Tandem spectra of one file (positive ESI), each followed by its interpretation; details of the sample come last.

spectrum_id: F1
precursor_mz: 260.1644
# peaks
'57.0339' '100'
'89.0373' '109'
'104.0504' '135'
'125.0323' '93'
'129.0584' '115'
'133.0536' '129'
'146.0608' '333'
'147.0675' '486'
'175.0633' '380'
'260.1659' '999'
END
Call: Tentatively 2-heptyl-3-hydroxy-4(1H)-Quinolone, CCCCCCCc1nc2ccccc2c(O)c1O (C16H21NO2, [M+H]+). A better scan would help confirm this. Estimated probability 0.67. RT = 973 s.
Peak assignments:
m/z 57.0339 C3H5O+
m/z 104.0504 C7H6N+
m/z 129.0584 C9H7N+•
m/z 146.0608 C9H8NO+
m/z 147.0675 C9H9NO+•
m/z 175.0633 C10H9NO2+•
m/z 260.1659 C16H22NO2+ precursor
Candidates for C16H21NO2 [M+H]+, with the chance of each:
67% 2-heptyl-3-hydroxy-4(1H)-Quinolone, CCCCCCCc1nc2ccccc2c(O)c1O
33% something else

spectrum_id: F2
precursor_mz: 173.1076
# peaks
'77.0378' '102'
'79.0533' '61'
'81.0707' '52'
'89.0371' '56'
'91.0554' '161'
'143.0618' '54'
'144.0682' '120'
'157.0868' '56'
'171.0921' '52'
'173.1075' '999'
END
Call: Best ion formula, uncertain: C11H13N2+. RT = 974 s

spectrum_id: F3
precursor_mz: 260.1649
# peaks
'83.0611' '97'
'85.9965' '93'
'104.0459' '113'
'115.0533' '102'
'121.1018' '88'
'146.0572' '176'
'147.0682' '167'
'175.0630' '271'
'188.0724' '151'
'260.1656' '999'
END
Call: Tentatively 2-heptyl-3-hydroxy-4(1H)-Quinolone, CCCCCCCc1nc2ccccc2c(O)c1O (C16H21NO2, [M+H]+). RT = 975 s

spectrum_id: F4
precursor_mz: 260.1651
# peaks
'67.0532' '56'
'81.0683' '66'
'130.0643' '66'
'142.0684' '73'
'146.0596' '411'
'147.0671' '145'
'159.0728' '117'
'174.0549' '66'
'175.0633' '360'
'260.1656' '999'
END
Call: Tentatively 2-heptyl-3-hydroxy-4(1H)-Quinolone, CCCCCCCc1nc2ccccc2c(O)c1O (C16H21NO2, [M+H]+). Likely class: Quinolines and derivatives. A better scan would help confirm this. Estimated probability 0.66. RT = 976 s.
Peak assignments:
m/z 130.0643 C9H8N+
m/z 146.0596 C9H8NO+
m/z 147.0671 C9H9NO+•
m/z 174.0549 C10H8NO2+ loss of C6H14
m/z 175.0633 C10H9NO2+•
m/z 260.1656 C16H22NO2+ precursor
Candidates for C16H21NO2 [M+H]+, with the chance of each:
66% 2-heptyl-3-hydroxy-4(1H)-Quinolone, CCCCCCCc1nc2ccccc2c(O)c1O
34% something else

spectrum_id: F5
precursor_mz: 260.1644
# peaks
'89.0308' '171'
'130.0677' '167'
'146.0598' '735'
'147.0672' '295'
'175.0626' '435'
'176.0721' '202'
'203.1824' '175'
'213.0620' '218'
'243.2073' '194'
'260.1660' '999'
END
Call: Tentatively 2-heptyl-3-hydroxy-4(1H)-Quinolone, CCCCCCCc1nc2ccccc2c(O)c1O or a related isomer (C16H21NO2, [M+H]+). Estimated probability 0.51. RT = 976 s.
Peak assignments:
m/z 146.0598 C9H8NO+
m/z 147.0672 C9H9NO+•
m/z 175.0626 C10H9NO2+•
m/z 260.1660 C16H22NO2+ precursor
Candidates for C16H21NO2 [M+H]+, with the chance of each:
38% 2-heptyl-3-hydroxy-4(1H)-Quinolone, CCCCCCCc1nc2ccccc2c(O)c1O
62% something else

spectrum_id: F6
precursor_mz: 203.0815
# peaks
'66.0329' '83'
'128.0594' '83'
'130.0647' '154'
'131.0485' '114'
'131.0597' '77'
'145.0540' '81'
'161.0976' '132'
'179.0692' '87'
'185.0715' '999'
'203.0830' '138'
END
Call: Tentatively Vasicinone, O=c1c2ccccc2nc2n1CCC2O (C11H10N2O2, [M+H]+). Likely class: Diazanaphthalenes. Estimated probability 0.58. RT = 977 s.
Peak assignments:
m/z 66.0329 C4H4N+
m/z 130.0647 C9H8N+ loss of C2H3NO2
m/z 131.0485 C9H7O+ loss of C2H4N2O
m/z 131.0597 C8H7N2+ loss of C3H4O2
m/z 185.0715 C11H9N2O+ loss of H2O
m/z 203.0830 C11H11N2O2+ precursor
Candidates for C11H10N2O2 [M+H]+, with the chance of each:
58% Vasicinone, O=c1c2ccccc2nc2n1CCC2O
42% something else

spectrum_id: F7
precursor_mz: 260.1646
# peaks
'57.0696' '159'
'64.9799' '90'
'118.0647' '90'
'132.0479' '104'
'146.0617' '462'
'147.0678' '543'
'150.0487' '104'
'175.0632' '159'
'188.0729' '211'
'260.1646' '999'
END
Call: Ion formula C16H22NO2+; adduct and structure open. A better scan would help confirm this. RT = 977 s

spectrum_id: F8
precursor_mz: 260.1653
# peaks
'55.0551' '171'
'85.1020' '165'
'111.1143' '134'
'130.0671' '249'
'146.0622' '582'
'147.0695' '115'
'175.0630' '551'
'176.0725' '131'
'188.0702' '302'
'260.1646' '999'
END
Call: Tentatively 2-heptyl-3-hydroxy-4(1H)-Quinolone, CCCCCCCc1nc2ccccc2c(O)c1O (C16H21NO2, [M+H]+). RT = 978 s

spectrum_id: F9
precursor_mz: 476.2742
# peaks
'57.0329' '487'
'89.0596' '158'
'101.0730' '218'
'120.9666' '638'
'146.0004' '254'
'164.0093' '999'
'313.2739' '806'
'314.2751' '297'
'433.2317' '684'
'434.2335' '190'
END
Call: Tentatively the lipid PE O-16:0 (C21H44NO7P, [M+Na]+). Estimated probability 0.58. RT = 979 s.
Peak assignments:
m/z 57.0329 C3H5O+
m/z 89.0596 C4H9O2+
m/z 146.0004 C4H5NO3P+
m/z 164.0093 C2H8NNaO4P+
m/z 313.2739 C19H37O3+
m/z 433.2317 C19H39NaO7P+ loss of C2H5N

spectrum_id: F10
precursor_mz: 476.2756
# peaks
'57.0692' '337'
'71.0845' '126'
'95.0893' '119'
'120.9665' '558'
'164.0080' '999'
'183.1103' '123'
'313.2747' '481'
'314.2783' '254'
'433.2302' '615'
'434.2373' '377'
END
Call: Ion formula C21H44NNaO7P+; adduct and structure open. A better scan would help confirm this. RT = 979 s

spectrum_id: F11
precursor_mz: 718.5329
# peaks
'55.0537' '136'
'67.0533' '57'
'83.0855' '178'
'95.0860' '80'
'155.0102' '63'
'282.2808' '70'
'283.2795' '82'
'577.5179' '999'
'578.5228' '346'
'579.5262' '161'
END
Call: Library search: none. No confident formula. Fragments with one fitting formula: 95.0860 C7H11+, 83.0855 C6H11+, 55.0537 C4H7+. RT = 979 s

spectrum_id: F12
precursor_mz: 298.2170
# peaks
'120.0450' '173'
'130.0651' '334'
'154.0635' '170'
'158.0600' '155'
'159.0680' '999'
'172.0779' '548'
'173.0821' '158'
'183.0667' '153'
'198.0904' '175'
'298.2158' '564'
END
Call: Ion formula C20H28NO+; adduct and structure open. A better scan would help confirm this. Estimated probability 0.95. RT = 980 s.
Peak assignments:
m/z 120.0450 C7H6NO+
m/z 130.0651 C9H8N+
m/z 158.0600 C10H8NO+
m/z 159.0680 C10H9NO+•
m/z 298.2158 C20H28NO+ precursor

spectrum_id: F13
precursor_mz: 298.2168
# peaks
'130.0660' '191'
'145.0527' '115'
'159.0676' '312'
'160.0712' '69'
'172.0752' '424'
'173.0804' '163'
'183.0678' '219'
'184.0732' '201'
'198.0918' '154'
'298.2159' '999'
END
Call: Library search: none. Formula candidates: C20H28NO+ (58% of fragment height). Top candidate: [M+H]+ of C20H27NO. Assuming C20H28NO+: peaks explained: 198.0918 C13H12NO+, 172.0752 C11H10NO+, 130.0660 C9H8N+. RT = 981 s

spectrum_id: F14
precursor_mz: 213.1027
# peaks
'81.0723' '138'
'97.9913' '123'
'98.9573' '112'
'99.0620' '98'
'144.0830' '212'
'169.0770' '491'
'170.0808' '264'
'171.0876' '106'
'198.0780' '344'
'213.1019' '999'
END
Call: Ion formula C13H13N2O+; adduct and structure open. A better scan would help confirm this. RT = 981 s

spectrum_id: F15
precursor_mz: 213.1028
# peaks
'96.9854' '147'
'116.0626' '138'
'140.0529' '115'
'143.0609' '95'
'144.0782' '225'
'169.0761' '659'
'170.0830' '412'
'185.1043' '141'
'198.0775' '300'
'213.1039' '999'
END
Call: Ion formula C13H13N2O+; adduct and structure open. A better scan would help confirm this. RT = 981 s

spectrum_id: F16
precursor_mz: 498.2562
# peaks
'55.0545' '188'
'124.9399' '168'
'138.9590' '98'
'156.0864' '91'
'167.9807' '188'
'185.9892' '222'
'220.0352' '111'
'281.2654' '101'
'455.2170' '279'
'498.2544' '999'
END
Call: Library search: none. No confident formula. Fragments with one fitting formula: 55.0545 C4H7+. RT = 981 s

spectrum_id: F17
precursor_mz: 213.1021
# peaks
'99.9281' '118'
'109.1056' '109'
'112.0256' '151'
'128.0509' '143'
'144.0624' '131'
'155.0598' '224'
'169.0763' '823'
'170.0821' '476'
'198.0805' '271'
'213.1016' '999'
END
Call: Ion formula C13H13N2O+; adduct and structure open. A better scan would help confirm this. RT = 982 s

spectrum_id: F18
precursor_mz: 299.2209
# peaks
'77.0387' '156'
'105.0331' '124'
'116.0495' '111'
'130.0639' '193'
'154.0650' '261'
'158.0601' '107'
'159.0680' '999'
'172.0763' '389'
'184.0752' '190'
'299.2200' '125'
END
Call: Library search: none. No confident formula. Fragments with one fitting formula: 77.0387 C6H5+. RT = 982 s

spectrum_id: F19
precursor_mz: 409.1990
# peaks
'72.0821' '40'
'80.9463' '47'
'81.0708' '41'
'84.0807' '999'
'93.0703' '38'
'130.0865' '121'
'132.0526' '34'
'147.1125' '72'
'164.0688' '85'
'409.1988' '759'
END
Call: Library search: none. No confident formula. Fragments with one fitting formula: 147.1125 C6H15N2O2+, 130.0865 C6H12NO2+, 84.0807 C5H10N+. Possible markers: 84.0807 (lysine or pipecolate immonium). RT = 983 s

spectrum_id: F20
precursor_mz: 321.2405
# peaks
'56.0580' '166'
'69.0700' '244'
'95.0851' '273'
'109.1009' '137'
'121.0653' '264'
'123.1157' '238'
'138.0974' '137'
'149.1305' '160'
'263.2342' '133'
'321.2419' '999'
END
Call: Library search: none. No confident formula. Fragments with one fitting formula: 121.0653 C8H9O+, 109.1009 C8H13+, 95.0851 C7H11+, 69.0700 C5H9+. RT = 988 s

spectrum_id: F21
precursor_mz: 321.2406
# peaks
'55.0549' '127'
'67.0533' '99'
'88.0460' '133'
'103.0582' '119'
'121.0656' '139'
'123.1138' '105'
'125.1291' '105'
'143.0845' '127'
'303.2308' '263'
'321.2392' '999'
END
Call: Best ion formula, uncertain: C18H34NaO3+. RT = 989 s

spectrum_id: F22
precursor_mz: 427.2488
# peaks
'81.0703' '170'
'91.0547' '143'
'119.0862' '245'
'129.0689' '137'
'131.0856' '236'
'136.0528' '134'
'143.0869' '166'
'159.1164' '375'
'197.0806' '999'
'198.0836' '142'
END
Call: Best ion formula, uncertain: C26H35O5+. Estimated probability 0.84. RT = 989 s.
Peak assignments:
m/z 81.0703 C6H9+
m/z 91.0547 C7H7+
m/z 119.0862 C9H11+
m/z 131.0856 C10H11+
m/z 136.0528 C8H8O2+•
m/z 159.1164 C12H15+
m/z 197.0806 C10H13O4+

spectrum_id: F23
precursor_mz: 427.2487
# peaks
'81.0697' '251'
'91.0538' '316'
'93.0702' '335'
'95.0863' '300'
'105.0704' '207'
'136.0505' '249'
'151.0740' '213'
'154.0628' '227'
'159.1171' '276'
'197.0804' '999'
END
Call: Best ion formula, uncertain: C26H35O5+. A better scan would help confirm this. Estimated probability 0.81. RT = 990 s.
Peak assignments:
m/z 81.0697 C6H9+
m/z 91.0538 C7H7+
m/z 93.0702 C7H9+
m/z 95.0863 C7H11+
m/z 105.0704 C8H9+
m/z 154.0628 C8H10O3+•
m/z 159.1171 C12H15+
m/z 197.0804 C10H13O4+
Candidates, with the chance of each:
12% CC(=O)OC1CCC2(C)C(CCC3C2CCC2(C)C(c4ccc(=O)oc4)CC4OC432)C1 as [M+H]+
6% Bufotalin, CC(=O)OC1CC2(O)C3CCC4CC(O)CCC4(C)C3CCC2(C)C1c1ccc(=O)oc1 as [M+H-H2O]+
3% CC(=O)C1C(c2ccc(=O)oc2)C2(C)CCC3C(CCC4CC(O)CCC43C)C23OC13 as [M+H]+
79% something else

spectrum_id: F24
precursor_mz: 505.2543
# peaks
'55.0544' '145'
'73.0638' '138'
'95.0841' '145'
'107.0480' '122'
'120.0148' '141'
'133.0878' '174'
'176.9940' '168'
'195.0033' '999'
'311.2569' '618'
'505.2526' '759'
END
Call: Likely the lipid LPG 16:1 (C22H43O9P, [M+Na]+). Estimated probability 0.75. RT = 991 s.
Peak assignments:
m/z 55.0544 C4H7+
m/z 195.0033 C3H9NaO6P+
m/z 311.2569 C17H36NaO3+
m/z 505.2526 C22H43NaO9P+ precursor

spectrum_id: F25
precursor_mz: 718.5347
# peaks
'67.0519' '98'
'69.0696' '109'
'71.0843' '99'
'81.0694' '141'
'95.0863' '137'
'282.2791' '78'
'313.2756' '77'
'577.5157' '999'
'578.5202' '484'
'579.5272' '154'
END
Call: Best ion formula, uncertain: C39H77NO8P+. A better scan would help confirm this. Estimated probability 0.78. RT = 991 s.
Peak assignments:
m/z 69.0696 C5H9+
m/z 81.0694 C6H9+
m/z 95.0863 C7H11+
m/z 282.2791 C18H36NO+

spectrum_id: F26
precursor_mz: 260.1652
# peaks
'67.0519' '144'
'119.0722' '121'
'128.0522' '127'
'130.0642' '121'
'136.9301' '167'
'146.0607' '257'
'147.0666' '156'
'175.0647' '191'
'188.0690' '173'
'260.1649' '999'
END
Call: Tentatively 2-heptyl-3-hydroxy-4(1H)-Quinolone, CCCCCCCc1nc2ccccc2c(O)c1O (C16H21NO2, [M+H]+). RT = 991 s

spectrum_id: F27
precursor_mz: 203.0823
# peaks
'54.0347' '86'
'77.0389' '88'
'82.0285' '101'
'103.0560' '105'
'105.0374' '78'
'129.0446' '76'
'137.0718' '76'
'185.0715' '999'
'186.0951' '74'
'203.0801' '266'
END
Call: [M+H]+ of C11H10N2O2, probably Vasicinone, O=c1c2ccccc2nc2n1CCC2O. Likely class: Diazanaphthalenes. A better scan would help confirm this. Estimated probability 0.82. RT = 991 s.
Peak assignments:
m/z 54.0347 C3H4N+
m/z 77.0389 C6H5+ phenyl
m/z 82.0285 C4H4NO+
m/z 129.0446 C8H5N2+ loss of C3H6O2
m/z 137.0718 C7H9N2O+ loss of C4H2O
m/z 185.0715 C11H9N2O+ loss of H2O
m/z 203.0801 C11H11N2O2+ precursor
Candidates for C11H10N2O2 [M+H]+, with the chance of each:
82% Vasicinone, O=c1c2ccccc2nc2n1CCC2O
18% something else

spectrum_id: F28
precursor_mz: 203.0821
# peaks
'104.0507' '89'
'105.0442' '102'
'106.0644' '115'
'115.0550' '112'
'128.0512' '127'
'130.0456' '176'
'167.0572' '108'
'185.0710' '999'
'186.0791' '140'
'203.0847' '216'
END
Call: Tentatively Vasicinone, O=c1c2ccccc2nc2n1CCC2O (C11H10N2O2, [M+H]+). A better scan would help confirm this. Estimated probability 0.54. RT = 992 s.
Peak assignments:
m/z 105.0442 C6H5N2+ loss of C5H6O2
m/z 106.0644 C7H8N+ loss of C4H3NO2
m/z 115.0550 C9H7+ loss of C2H4N2O2
m/z 185.0710 C11H9N2O+ loss of H2O
m/z 186.0791 C11H10N2O+•
Candidates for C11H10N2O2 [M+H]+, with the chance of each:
54% Vasicinone, O=c1c2ccccc2nc2n1CCC2O
46% something else

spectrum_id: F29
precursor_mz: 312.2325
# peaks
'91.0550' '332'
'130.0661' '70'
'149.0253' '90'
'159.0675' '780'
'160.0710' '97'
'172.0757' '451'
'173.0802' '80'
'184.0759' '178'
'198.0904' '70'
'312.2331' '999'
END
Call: Likely formula C21H29NO ([M+H]+, ion C21H30NO+). Likely class: Quinolines and derivatives. Estimated probability 0.83. RT = 992 s.
Peak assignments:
m/z 91.0550 C7H7+
m/z 130.0661 C9H8N+
m/z 159.0675 C10H9NO+•
m/z 172.0757 C11H10NO+
m/z 184.0759 C12H10NO+
m/z 312.2331 C21H30NO+ precursor
Candidates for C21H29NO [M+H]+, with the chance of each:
14% 2-(3'-(2'-hexylcyclopropyl)propyl)-4-hydroxyquinoline, CCCCCCC1CC1CCCc1cc(=O)c2ccccc2[nH]1
8% CCCCCCCCC=CCCc1cc(=O)c2ccccc2[nH]1 (in silico)
78% something else

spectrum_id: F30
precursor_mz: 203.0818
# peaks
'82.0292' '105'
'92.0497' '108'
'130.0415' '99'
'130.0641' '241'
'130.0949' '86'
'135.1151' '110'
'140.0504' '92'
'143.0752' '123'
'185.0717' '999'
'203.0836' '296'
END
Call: [M+H]+ of C11H10N2O2, probably Vasicinone, O=c1c2ccccc2nc2n1CCC2O. Likely class: Diazanaphthalenes. Estimated probability 0.71. RT = 992 s.
Peak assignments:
m/z 82.0292 C4H4NO+
m/z 92.0497 C6H6N+
m/z 140.0504 C10H6N+ loss of CH5NO2
m/z 185.0717 C11H9N2O+ loss of H2O
m/z 203.0836 C11H11N2O2+ precursor
Candidates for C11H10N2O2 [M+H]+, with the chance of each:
71% Vasicinone, O=c1c2ccccc2nc2n1CCC2O
4% 5-(2-aminophenyl)-1H-pyrrole-2-carboxylic acid, Nc1ccccc1-c1ccc(C(=O)O)[nH]1
25% something else

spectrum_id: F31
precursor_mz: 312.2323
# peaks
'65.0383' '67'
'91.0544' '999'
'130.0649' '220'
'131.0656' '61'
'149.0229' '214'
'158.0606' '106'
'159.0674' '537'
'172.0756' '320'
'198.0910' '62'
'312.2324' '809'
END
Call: Likely formula C21H29NO ([M+H]+, ion C21H30NO+). Likely class: Quinolines and derivatives. Estimated probability 0.84. RT = 993 s.
Peak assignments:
m/z 65.0383 C5H5+
m/z 91.0544 C7H7+
m/z 130.0649 C9H8N+
m/z 158.0606 C10H8NO+
m/z 159.0674 C10H9NO+•
m/z 172.0756 C11H10NO+
m/z 198.0910 C13H12NO+
m/z 312.2324 C21H30NO+ precursor
Candidates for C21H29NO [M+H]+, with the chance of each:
14% 2-(3'-(2'-hexylcyclopropyl)propyl)-4-hydroxyquinoline, CCCCCCC1CC1CCCc1cc(=O)c2ccccc2[nH]1
8% CCCCCCCCC=CCCc1cc(=O)c2ccccc2[nH]1 (in silico)
78% something else

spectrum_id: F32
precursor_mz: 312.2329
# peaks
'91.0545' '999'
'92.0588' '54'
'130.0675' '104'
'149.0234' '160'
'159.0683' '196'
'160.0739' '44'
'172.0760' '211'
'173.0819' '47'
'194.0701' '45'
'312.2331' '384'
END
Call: Likely formula C21H29NO ([M+H]+, ion C21H30NO+). Likely class: Quinolines and derivatives. A better scan would help confirm this. Estimated probability 0.84. RT = 993 s.
Peak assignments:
m/z 91.0545 C7H7+
m/z 159.0683 C10H9NO+•
m/z 172.0760 C11H10NO+
m/z 312.2331 C21H30NO+ precursor
Candidates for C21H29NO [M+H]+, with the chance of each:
13% 2-(3'-(2'-hexylcyclopropyl)propyl)-4-hydroxyquinoline, CCCCCCC1CC1CCCc1cc(=O)c2ccccc2[nH]1
87% something else

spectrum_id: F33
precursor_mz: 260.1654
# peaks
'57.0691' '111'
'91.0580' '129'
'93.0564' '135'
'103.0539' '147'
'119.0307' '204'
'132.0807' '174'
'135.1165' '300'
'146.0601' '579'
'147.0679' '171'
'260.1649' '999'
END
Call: Best ion formula, uncertain: C16H22NO2+. Estimated probability 0.60. RT = 994 s.
Peak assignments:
m/z 57.0691 C4H9+
m/z 93.0564 C6H7N+•
m/z 103.0539 C8H7+
m/z 132.0807 C9H10N+
m/z 135.1165 C10H15+
m/z 146.0601 C9H8NO+
m/z 147.0679 C9H9NO+•
m/z 260.1649 C16H22NO2+ precursor
Candidates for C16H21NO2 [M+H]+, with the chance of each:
43% 2-heptyl-3-hydroxy-4(1H)-Quinolone, CCCCCCCc1nc2ccccc2c(O)c1O
57% something else

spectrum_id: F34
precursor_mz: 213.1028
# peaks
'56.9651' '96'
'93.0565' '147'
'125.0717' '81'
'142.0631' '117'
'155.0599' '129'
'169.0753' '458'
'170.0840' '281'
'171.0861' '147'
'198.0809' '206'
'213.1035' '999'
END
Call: Likely formula C13H12N2O ([M+H]+, ion C13H13N2O+). A better scan would help confirm this. Estimated probability 0.85. RT = 995 s.
Peak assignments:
m/z 93.0565 C6H7N+•
m/z 125.0717 C6H9N2O+ loss of C7H4
m/z 155.0599 C10H7N2+ loss of C3H6O
m/z 169.0753 C11H9N2+ loss of C2H4O
m/z 170.0840 C11H10N2+•
m/z 213.1035 C13H13N2O+ precursor
Candidates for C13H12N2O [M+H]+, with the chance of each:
31% Harmine, COc1ccc2c(c1)[nH]c1c(C)nccc12
12% 6-Methoxyharman, COc1ccc2[nH]c3c(C)nccc3c2c1
4% 7-methoxy-1-methyl-2H-pyrido[3,4-b]indole, COc1ccc2c3cc[nH]c(C)c-3nc2c1
53% something else

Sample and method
Sample origin: Pseudomonas aeruginosa
MS platform: timsTOF Pro
Preparation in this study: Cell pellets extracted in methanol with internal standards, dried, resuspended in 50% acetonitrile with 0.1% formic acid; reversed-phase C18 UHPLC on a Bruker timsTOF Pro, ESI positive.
Medium: LB medium
Material: bacterial cell pellet
Method: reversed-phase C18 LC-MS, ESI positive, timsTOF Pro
Extract: methanol
Time: grown to OD600 about 2
Strain: isolate F2059
Title: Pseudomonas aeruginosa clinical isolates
